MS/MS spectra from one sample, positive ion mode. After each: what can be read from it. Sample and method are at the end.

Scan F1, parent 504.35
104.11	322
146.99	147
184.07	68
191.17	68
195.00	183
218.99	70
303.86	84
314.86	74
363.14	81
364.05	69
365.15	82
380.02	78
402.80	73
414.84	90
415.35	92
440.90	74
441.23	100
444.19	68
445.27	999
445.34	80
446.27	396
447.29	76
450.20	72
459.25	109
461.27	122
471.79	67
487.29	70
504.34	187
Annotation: Tentative composition C24H52NNaO6P+. A better scan would help confirm this. Retention 6.4 min.

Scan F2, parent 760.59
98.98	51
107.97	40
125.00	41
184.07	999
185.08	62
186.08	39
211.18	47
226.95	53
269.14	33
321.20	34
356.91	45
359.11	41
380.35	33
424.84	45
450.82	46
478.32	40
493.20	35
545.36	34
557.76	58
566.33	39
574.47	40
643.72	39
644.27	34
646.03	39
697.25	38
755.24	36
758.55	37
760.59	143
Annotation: Likely the lipid PC 34:1 (C42H82NO8P, [M+H]+). Confidence 0.75. Retention 6.4 min.

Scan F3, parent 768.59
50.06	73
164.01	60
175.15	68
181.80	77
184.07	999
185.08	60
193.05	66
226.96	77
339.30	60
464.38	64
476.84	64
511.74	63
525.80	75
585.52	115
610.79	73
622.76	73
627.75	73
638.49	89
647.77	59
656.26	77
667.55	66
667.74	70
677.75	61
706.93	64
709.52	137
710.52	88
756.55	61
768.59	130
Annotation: Tentative composition C44H83NO7P+. Confidence 0.58. Retention 7.2 min.

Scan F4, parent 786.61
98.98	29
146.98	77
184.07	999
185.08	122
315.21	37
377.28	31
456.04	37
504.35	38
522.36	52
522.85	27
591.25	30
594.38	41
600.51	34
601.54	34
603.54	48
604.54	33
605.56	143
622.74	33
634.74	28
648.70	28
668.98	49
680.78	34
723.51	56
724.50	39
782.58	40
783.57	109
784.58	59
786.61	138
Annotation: Tentative composition C44H85NO8P+. Likely class: Glycerophospholipids. Confidence 0.80. Retention 7.3 min.

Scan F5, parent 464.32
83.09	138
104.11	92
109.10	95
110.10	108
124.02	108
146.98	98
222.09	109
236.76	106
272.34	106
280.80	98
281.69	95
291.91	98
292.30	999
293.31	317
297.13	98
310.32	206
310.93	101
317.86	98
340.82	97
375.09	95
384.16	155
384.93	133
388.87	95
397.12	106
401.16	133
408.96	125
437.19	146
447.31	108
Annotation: Tentative composition C23H47NO6P+. A better scan would help confirm this. Retention 6.5 min.

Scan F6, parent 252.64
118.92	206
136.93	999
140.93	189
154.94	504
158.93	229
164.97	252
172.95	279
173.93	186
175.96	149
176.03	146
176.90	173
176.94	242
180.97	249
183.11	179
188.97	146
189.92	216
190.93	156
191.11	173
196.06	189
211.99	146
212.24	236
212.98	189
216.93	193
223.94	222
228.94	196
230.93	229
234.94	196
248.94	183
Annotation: Likely inorganic or metal-containing ion. Confidence 0.65. Retention 6.9 min.

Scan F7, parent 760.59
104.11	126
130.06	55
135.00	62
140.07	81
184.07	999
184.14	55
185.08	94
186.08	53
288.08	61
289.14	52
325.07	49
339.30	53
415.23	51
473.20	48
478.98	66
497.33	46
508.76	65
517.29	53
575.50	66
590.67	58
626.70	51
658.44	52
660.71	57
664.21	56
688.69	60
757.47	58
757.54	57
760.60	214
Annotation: The ion is C42H83NO8P+. Retention 6.4 min.

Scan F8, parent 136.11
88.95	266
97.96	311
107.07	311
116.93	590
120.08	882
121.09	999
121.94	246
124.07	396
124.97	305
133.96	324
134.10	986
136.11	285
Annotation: The ion is C9H14N+. Retention 6.6 min.

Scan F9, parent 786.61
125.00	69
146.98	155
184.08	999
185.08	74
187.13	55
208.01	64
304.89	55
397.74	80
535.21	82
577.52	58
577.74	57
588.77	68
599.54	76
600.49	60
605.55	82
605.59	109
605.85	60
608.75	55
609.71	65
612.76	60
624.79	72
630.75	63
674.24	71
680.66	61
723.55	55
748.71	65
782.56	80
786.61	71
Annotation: Tentative composition C44H85NO8P+. Likely class: Glycerophospholipids. Confidence 0.75. Retention 6.8 min.

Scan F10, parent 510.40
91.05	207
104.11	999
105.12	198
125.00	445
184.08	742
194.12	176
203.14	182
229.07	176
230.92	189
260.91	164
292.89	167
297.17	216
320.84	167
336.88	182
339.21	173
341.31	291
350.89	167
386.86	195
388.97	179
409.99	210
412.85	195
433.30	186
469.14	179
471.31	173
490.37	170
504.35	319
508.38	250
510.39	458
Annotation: Tentative composition C26H57NO6P+. A better scan would help confirm this. Retention 7.1 min.

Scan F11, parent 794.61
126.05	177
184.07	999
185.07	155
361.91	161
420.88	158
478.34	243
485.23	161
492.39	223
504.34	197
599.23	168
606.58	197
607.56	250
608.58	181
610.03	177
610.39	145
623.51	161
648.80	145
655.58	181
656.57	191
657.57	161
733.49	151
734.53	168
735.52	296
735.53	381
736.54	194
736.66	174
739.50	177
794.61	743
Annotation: Tentative composition C44H86NNaO7P+. Another ion of the same compound would help confirm this. Retention 7.3 min.

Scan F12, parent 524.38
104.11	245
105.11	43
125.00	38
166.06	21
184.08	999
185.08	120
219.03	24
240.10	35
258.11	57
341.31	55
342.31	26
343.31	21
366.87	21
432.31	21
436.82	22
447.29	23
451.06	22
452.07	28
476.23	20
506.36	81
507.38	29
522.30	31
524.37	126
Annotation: Tentative composition C26H55NO7P+. Likely class: Glycerophospholipids. A better scan would help confirm this. Confidence 0.89. Retention 6.9 min.

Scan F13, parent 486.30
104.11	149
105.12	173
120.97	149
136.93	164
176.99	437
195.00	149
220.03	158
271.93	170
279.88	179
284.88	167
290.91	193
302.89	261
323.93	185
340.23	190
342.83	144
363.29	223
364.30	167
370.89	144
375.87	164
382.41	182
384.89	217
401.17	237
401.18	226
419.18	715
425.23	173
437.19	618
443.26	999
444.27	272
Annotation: Tentative composition C23H46NNaO6P+. Another ion of the same compound would help confirm this. Retention 6.5 min.

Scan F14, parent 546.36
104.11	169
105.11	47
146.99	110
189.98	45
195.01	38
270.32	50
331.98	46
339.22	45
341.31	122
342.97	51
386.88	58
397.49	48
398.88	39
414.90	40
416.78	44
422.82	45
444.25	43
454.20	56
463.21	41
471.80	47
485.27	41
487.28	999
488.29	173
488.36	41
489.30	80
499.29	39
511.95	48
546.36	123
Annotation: Tentative composition C26H54NNaO7P+. A better scan would help confirm this. Retention 6.8 min.

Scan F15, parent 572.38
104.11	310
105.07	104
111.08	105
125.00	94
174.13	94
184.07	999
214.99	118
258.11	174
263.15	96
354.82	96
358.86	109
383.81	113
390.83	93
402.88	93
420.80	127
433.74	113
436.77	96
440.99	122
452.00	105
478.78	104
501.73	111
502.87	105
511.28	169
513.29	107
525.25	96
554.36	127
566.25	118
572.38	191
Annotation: Tentative composition C30H55NO7P+. Retention 6.5 min.

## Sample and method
Organism or sample type: Homo sapiens
MS platform: maXis
Method: maXis qTOF, positive mode
Clinical group: cystic fibrosis
Material: sputum
Extract: ethyl acetate then methanol
Title: 4y longitudinal
Tags: cystic fibrosis, sputum
